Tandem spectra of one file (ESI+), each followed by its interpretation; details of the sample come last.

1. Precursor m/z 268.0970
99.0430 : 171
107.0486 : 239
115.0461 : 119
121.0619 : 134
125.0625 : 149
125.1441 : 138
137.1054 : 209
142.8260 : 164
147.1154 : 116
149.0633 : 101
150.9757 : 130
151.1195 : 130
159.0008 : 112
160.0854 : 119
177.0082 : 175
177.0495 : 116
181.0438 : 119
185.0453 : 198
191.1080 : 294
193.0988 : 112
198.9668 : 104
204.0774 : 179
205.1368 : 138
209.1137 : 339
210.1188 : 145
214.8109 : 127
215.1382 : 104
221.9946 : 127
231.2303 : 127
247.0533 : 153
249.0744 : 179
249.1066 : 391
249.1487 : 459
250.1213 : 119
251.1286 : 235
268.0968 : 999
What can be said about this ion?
Best ion formula, uncertain: C16H14NO3+. This scan alone may not settle the call. It comes off at 181 s.

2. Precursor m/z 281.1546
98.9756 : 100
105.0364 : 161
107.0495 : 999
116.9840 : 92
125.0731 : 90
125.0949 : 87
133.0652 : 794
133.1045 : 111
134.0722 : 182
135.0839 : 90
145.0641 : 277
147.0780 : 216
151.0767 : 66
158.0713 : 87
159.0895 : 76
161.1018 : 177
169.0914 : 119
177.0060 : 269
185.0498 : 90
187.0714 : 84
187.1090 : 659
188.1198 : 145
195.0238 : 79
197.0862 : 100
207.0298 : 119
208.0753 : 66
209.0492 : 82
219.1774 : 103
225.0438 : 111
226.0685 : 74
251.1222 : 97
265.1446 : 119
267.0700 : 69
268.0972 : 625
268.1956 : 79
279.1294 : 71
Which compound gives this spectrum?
Ion formula C19H21O2+; adduct and structure open. This scan alone may not settle the call. It comes off at 181 s.

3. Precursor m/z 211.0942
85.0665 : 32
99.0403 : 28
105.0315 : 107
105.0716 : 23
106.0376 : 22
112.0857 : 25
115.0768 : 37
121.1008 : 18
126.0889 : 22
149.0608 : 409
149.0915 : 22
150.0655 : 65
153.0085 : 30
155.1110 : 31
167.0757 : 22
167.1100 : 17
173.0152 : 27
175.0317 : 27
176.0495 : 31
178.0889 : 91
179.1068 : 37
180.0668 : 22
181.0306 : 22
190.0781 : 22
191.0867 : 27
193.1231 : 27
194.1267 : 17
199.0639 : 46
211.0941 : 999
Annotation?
Best ion formula, uncertain: C9H16NaO4+. This scan alone may not settle the call. It comes off at 176 s.

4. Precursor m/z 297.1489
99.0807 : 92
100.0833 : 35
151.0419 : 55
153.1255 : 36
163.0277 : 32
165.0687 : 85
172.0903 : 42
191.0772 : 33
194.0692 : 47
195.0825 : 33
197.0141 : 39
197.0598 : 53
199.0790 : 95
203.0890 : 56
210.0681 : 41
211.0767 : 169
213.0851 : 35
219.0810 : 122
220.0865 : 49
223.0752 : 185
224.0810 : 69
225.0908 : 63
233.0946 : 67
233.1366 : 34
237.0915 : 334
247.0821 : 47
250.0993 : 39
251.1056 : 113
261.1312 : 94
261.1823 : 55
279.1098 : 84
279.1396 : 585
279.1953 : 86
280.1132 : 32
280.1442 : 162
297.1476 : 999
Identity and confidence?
C19H21O3+; most likely C19H20O3 as [M+H]+. No structure assigned. It comes off at 189 s.

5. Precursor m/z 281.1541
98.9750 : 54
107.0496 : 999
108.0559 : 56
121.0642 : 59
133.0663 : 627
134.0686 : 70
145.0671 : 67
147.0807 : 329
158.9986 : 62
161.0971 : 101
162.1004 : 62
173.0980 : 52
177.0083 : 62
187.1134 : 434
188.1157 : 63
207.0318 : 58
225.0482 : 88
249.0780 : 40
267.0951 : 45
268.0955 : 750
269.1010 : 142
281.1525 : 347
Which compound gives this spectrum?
Ion formula C19H21O2+; adduct and structure open. This scan alone may not settle the call. It comes off at 181 s.

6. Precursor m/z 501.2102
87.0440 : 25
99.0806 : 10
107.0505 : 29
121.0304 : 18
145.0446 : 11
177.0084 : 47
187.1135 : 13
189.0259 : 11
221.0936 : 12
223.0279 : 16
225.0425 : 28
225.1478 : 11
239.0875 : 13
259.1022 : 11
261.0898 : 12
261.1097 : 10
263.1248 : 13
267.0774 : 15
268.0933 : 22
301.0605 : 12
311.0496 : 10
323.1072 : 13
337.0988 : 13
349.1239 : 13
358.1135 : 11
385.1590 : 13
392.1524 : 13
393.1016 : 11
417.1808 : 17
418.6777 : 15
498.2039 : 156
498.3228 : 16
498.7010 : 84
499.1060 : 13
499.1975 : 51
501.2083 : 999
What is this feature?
Best ion formula, uncertain: C25H34NaO9+. This scan alone may not settle the call. It comes off at 181 s.

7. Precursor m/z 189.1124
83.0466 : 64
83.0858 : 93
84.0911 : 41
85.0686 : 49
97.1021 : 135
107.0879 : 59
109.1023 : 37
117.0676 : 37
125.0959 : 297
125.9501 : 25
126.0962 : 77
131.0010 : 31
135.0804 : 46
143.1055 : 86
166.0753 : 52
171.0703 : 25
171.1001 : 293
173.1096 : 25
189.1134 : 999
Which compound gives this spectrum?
Losses from the precursor: 3 H2O to 135.0804, CH2O2 + H2O to 125.0959. Fragments with one fitting formula: 83.0858 C6H11+. Formula: undetermined. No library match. It comes off at 177 s.

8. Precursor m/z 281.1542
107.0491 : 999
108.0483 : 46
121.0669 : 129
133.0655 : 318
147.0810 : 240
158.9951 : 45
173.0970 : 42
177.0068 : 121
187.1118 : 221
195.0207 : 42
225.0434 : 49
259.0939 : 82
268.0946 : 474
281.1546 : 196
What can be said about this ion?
Best ion formula, uncertain: C19H21O2+. Confidence 0.70. It comes off at 180 s.
Peak assignments: m/z 107.0491 C7H7O+ (C12H14O lost); m/z 133.0655 C9H9O+ (C10H12O lost); m/z 147.0810 C10H11O+ (C9H10O lost); m/z 187.1118 C13H15O+ (C6H6O lost); m/z 281.1546 C19H21O2+ (precursor)
Structure candidates, most likely first: 4-[7-(4-hydroxyphenyl)hepta-1,6-dienyl]phenol, Oc1ccc(C=CCCCC=Cc2ccc(O)cc2)cc1 as [M+H]+ 19%; 1,7-bis(4-hydroxyphenyl)-(6E)-6-hepten-3-ol, Oc1ccc(C=CCCC(O)CCc2ccc(O)cc2)cc1 as [M+H-H2O]+ 11%; none of these 70%

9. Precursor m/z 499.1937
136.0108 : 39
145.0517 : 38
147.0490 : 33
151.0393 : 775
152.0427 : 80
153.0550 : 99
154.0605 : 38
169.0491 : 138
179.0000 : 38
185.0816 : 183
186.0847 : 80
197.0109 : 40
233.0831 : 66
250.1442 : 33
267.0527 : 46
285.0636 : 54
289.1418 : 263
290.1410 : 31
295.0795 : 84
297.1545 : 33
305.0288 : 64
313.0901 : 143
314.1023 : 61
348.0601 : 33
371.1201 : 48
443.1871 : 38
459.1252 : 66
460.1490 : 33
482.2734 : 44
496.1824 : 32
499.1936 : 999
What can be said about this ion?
Best ion formula, uncertain: C25H32NaO9+. Confidence 0.51. It comes off at 190 s.
Peak assignments: m/z 151.0393 C8H7O3+; m/z 153.0550 C8H9O3+; m/z 169.0491 C8H9O4+; m/z 185.0816 C9H13O4+; m/z 297.1545 C12H25O8+; m/z 305.0288 C14H9O8+ (C11H23NaO lost); m/z 499.1936 C25H32NaO9+ (precursor)

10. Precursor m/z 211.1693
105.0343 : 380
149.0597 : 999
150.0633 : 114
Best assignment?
Ion formula C13H23O2+; adduct and structure open. This scan alone may not settle the call. Some main peaks are unassigned, so the spectrum may be mixed. It comes off at 193 s.

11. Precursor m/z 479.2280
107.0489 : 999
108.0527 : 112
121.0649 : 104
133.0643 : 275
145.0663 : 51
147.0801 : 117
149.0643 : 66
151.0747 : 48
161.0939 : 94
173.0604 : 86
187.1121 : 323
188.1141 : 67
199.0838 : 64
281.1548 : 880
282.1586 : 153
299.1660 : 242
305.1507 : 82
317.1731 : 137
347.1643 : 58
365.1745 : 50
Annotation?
Tentatively OCC1OC(OC(CCc2ccc(O)cc2)CC(O)CCc2ccc(O)cc2)C(O)C(O)C1O or a related isomer (C25H34O9, [M+H]+). Class: Diarylheptanoids. Confidence 0.51. It comes off at 181 s.
Peak assignments: m/z 107.0489 C7H7O+; m/z 121.0649 C8H9O+; m/z 133.0643 C9H9O+; m/z 147.0801 C10H11O+; m/z 151.0747 C9H11O2+; m/z 173.0604 C11H9O2+; m/z 187.1121 C13H15O+; m/z 281.1548 C19H21O2+ (C6H14O7 lost); m/z 317.1731 C19H25O4+ (C6H10O5 lost); m/z 347.1643 C23H23O3+ (C2H12O6 lost); m/z 365.1745 C23H25O4+ (C2H10O5 lost)
Structure candidates for C25H34O9 [M+H]+, most likely first: OCC1OC(OC(CCc2ccc(O)cc2)CC(O)CCc2ccc(O)cc2)C(O)C(O)C1O 32%; OCC1OC(OC(CCc2ccc(O)cc2)C(O)CCCc2ccc(O)cc2)C(O)C(O)C1O 4%; none of these 64%

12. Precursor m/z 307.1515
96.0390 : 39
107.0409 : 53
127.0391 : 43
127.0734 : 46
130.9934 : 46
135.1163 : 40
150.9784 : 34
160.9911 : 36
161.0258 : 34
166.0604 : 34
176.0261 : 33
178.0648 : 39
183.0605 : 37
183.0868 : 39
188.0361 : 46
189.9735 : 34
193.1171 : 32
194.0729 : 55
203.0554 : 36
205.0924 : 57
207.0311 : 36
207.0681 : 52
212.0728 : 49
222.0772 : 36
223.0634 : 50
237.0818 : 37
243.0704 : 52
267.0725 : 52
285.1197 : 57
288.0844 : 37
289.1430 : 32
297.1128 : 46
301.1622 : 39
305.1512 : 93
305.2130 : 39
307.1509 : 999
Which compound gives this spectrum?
Best ion formula, uncertain: C15H24NaO5+. This scan alone may not settle the call. It comes off at 175 s.

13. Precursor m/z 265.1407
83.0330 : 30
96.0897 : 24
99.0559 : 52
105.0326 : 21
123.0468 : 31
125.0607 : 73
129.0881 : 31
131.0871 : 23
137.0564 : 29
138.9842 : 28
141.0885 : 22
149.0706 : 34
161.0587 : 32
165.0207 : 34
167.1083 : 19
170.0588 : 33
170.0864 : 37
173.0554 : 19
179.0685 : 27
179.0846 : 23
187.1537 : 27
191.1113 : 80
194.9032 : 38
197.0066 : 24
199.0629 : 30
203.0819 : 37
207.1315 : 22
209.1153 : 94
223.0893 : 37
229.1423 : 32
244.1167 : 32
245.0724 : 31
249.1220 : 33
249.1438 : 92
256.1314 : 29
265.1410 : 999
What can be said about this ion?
Best ion formula, uncertain: C13H22NaO4+. This scan alone may not settle the call. It comes off at 177 s.

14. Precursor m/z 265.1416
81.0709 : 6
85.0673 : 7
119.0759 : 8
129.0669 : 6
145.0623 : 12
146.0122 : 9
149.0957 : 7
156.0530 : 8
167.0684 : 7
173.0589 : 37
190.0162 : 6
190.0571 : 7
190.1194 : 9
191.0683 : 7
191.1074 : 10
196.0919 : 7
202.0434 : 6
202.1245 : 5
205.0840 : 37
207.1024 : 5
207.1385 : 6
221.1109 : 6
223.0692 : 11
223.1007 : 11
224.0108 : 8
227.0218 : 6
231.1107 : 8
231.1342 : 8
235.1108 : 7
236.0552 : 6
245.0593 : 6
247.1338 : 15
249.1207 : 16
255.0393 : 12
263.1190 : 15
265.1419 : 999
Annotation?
Best ion formula, uncertain: C13H22NaO4+. This scan alone may not settle the call. It comes off at 176 s.

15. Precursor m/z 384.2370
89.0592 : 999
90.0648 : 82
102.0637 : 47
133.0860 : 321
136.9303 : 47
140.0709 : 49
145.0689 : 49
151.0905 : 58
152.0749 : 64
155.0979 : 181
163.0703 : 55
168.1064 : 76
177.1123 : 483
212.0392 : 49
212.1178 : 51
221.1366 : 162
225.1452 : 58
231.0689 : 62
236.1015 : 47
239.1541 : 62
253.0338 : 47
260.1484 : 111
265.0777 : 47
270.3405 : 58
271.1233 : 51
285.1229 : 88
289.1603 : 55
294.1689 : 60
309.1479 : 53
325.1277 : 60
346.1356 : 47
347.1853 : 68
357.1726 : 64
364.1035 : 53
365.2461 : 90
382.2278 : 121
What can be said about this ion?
Best ion formula, uncertain: C20H34NO6+. Confidence 0.88. It comes off at 183 s.
Peak assignments: m/z 89.0592 C4H9O2+; m/z 133.0860 C6H13O3+; m/z 140.0709 C7H10NO2+; m/z 177.1123 C8H17O4+; m/z 260.1484 C12H22NO5+ (C8H12O lost); m/z 294.1689 C16H24NO4+ (C4H10O2 lost)

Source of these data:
Organism: Homo sapiens
MS platform: maXis
Run details: material: feces
Data set: Danone fermentation study
MassIVE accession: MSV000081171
